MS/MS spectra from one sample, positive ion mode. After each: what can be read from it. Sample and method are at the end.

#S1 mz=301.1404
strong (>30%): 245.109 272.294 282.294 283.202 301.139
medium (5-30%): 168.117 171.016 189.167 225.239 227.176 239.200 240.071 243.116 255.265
Ion formula probably C16H22NaO4+. This scan alone may not settle the call. It comes off at 919 s.

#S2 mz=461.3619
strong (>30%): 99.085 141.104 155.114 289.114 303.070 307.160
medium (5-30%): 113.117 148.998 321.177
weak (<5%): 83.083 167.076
Composition C29H49O4+; not identified further. This scan alone may not settle the call. Much of the strong signal is not assigned to this ion. It comes off at 987 s.

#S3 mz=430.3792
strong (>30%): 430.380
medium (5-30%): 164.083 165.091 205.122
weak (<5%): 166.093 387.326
Formula candidates: C25H53NO2P+ 0.16. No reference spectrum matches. It comes off at 1177 s.

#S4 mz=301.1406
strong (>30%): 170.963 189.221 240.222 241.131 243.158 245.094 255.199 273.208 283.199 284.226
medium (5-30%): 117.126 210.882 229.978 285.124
Ion formula probably C16H22NaO4+. This scan alone may not settle the call. It comes off at 931 s.

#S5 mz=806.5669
strong (>30%): 184.031 746.550 [C44H77NO6P+] 747.520 [C43H74NO7P+•]
medium (5-30%): 622.510 623.518 745.709
weak (<5%): 621.522
A weak lead: PC 38:6, C46H80NO8P, [M+H]+. It comes off at 1053 s.

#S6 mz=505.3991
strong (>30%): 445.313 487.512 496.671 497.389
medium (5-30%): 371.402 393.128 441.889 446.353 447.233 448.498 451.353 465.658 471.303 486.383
Likely siloxane background ion. This scan alone may not settle the call. It comes off at 940 s.

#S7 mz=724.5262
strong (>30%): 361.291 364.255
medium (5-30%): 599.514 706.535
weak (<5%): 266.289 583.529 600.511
Ion formula probably C41H75NO7P+. This scan alone may not settle the call. It comes off at 1204 s.

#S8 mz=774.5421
strong (>30%): 184.021 385.239 390.252
medium (5-30%): 185.052 186.099 650.535 756.535 [C45H75NO6P+]
Composition C45H77NO7P+; not identified further. Likely class: Glycerophospholipids. This scan alone may not settle the call. It comes off at 1178 s.

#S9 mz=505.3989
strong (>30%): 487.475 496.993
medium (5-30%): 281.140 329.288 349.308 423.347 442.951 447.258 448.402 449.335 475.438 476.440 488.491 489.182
Likely siloxane background ion. This scan alone may not settle the call. It comes off at 916 s.

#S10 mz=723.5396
strong (>30%): 540.475 664.468 [C36H68NNaO6P+]
medium (5-30%): 146.982 [C2H5NaO4P+] 541.478 665.471
weak (<5%): 500.483 518.494 723.542 [C39H77N2NaO6P+ (precursor)]
A weak lead: SM 34:2;O2, C39H77N2O6P, [M+Na]+. It comes off at 962 s.

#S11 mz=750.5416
strong (>30%): 364.257 390.244 [C26H32NO2+]
medium (5-30%): 361.288 [C27H37+] 387.348 [C23H47O4+] 609.518 732.526
weak (<5%): 266.302 390.928
C43H77NO7P+; most likely C43H76NO7P as [M+H]+. No structure assigned. Likely class: Glycerophospholipids. This scan alone may not settle the call. It comes off at 1204 s.

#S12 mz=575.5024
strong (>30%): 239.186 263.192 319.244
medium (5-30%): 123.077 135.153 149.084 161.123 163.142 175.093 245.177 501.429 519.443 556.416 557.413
Composition C37H67O4+; not identified further. This scan alone may not settle the call. Much of the strong signal is not assigned to this ion. It comes off at 906 s.

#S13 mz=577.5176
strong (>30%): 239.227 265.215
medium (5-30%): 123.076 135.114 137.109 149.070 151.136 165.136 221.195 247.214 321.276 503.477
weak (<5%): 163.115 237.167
Ion formula probably C37H69O4+. This scan alone may not settle the call. It comes off at 1001 s.

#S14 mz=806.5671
strong (>30%): 184.061 [C8H10NO4+] 746.557
medium (5-30%): 622.534 623.529 745.695 747.532 [C44H76O7P+]
A weak lead: PC 38:6, C46H80NO8P, [M+H]+. It comes off at 1072 s.

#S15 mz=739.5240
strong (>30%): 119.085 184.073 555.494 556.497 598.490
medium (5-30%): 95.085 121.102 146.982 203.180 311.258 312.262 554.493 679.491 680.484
By mass alone: 119.085 C9H11+, 95.085 C7H11+. Formula: undetermined. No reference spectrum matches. It comes off at 1032 s.

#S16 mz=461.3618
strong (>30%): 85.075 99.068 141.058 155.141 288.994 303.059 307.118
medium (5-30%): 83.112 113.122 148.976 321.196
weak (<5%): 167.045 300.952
Composition C29H49O4+; not identified further. This scan alone may not settle the call. Much of the strong signal is not assigned to this ion. It comes off at 977 s.

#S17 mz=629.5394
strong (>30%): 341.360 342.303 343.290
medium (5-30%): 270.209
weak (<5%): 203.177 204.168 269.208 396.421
Ion formula probably C41H71O4+. The selected precursor is its M+2 isotope peak. It comes off at 1021 s.

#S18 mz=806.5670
strong (>30%): 184.024 [C7H6NO5+]
medium (5-30%): 622.464 746.464 747.427
weak (<5%): 623.429 745.623
C46H81NO8P+; most likely C46H80NO8P as [M+H]+. No structure assigned. It comes off at 1062 s.

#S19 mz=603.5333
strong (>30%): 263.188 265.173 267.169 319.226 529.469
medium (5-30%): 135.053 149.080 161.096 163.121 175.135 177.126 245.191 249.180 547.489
Ion formula probably C39H71O4+. Much of the strong signal is not assigned to this ion. It comes off at 1029 s.

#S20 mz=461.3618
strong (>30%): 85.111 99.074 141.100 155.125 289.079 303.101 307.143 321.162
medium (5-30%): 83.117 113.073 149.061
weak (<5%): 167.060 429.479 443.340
Composition C29H49O4+; not identified further. This scan alone may not settle the call. Much of the strong signal is not assigned to this ion. It comes off at 966 s.

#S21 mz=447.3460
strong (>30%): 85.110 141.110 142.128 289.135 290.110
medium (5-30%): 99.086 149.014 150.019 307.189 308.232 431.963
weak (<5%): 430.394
Ion formula probably C28H47O4+. This scan alone may not settle the call. Much of the strong signal is not assigned to this ion. It comes off at 988 s.

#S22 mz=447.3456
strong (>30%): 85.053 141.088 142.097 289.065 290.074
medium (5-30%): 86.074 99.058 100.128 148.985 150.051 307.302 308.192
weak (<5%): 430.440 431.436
Ion formula probably C28H47O4+. This scan alone may not settle the call. Much of the strong signal is not assigned to this ion. It comes off at 950 s.

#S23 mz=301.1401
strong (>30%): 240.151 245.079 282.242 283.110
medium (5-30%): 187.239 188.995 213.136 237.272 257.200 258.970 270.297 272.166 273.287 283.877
Ion formula probably C16H22NaO4+. It comes off at 1067 s.

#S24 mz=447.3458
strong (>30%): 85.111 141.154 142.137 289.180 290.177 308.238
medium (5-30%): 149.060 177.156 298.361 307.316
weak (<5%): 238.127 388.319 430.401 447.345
Ion formula probably C28H47O4+. This scan alone may not settle the call. Much of the strong signal is not assigned to this ion. It comes off at 915 s.

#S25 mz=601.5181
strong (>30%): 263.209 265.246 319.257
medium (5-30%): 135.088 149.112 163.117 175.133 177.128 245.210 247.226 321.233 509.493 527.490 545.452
Ion formula probably C39H69O4+. This scan alone may not settle the call. Much of the strong signal is not assigned to this ion. It comes off at 923 s.

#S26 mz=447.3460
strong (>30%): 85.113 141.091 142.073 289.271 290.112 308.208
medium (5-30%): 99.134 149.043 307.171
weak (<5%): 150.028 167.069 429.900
Ion formula probably C28H47O4+. Much of the strong signal is not assigned to this ion. It comes off at 903 s.

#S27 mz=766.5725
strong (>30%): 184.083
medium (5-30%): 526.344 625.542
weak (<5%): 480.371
Ion formula probably C44H81NO7P+. This scan alone may not settle the call. It comes off at 1170 s.

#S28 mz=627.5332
strong (>30%): 341.305 [C21H41O3+] 627.534 [C41H71O4+ (precursor)]
medium (5-30%): 91.054 [C7H7+] 93.070 [C7H9+] 95.085 [C7H11+] 97.101 [C7H13+] 105.070 [C8H9+] 109.101 [C8H13+] 119.085 [C9H11+] 123.117 [C9H15+] 131.086 [C10H11+] 133.101 [C10H13+] 203.179 [C15H23+] 395.315 [C24H43O4+]
Ion formula probably C41H71O4+. It comes off at 1011 s.

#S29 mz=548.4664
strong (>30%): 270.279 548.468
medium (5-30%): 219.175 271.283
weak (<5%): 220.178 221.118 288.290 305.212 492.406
Formula candidates: C34H62NO4+ 0.90. Under C34H62NO4+: peaks explained: 305.212 C19H29O3+, 270.279 C17H36NO+, 219.175 C15H23O+. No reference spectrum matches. It comes off at 911 s.

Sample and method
Organism or sample type: Homo sapiens
Preparation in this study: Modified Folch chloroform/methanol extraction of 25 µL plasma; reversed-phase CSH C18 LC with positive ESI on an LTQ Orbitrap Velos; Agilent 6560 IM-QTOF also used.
Material: plasma
Method: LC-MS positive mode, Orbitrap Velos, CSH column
Extract: modified Folch chloroform/methanol
Title: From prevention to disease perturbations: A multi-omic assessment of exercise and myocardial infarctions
